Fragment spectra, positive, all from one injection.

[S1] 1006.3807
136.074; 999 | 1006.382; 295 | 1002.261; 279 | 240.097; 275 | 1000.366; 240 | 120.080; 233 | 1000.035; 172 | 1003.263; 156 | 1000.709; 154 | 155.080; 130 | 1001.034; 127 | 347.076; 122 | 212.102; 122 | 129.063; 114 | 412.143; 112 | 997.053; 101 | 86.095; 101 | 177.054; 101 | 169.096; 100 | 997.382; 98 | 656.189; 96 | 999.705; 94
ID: By mass alone: 86.095 C5H12N+. Formula: undetermined. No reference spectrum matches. Observed at 4.0 min.

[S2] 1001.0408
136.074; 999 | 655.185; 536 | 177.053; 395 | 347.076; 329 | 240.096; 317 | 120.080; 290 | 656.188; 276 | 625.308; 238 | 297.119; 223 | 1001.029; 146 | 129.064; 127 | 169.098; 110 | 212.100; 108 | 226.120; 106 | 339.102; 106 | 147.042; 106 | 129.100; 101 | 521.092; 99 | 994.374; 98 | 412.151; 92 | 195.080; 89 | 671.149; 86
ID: Formula: undetermined. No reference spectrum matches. Observed at 4.0 min.

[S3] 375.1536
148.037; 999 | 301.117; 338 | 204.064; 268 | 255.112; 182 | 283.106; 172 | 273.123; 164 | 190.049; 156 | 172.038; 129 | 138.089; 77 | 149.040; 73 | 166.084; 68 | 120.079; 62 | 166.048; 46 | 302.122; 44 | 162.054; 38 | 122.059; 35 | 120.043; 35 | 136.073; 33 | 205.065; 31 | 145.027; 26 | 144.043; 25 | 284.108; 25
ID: Ion formula probably C19H23N2O6+. Observed at 4.0 min.
Chance of each structure for C19H22N2O6 [M+H]+: 0.31 CCOC(=O)c1c(Cc2[nH]c(C=O)c(C)c2OC(=O)CC)[nH]c(C=O)c1C; 0.69 something else
Fragment ions: 120.079 = C8H10N+; 138.089 = C8H12NO+; 148.037 = C8H6NO2+; 166.048 = C8H8NO3+; 166.084 = C9H12NO2+; 172.038 = C10H6NO2+; 190.049 = C10H8NO3+; 204.064 = C11H10NO3+; 255.112 = C15H15N2O2+; 273.123 = C15H17N2O3+; 283.106 = C16H15N2O3+; 301.117 = C16H17N2O4+

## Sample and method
Source given for the study: food metagenome
Acquired on: maXis
Material: food and beverage
Method: C18 RP-UHPLC, Bruker maXis Impact Q-TOF, positive mode LC-MS/MS
Extract: ethanol
Project: Global Foodomics dataset 3500
Keywords: food
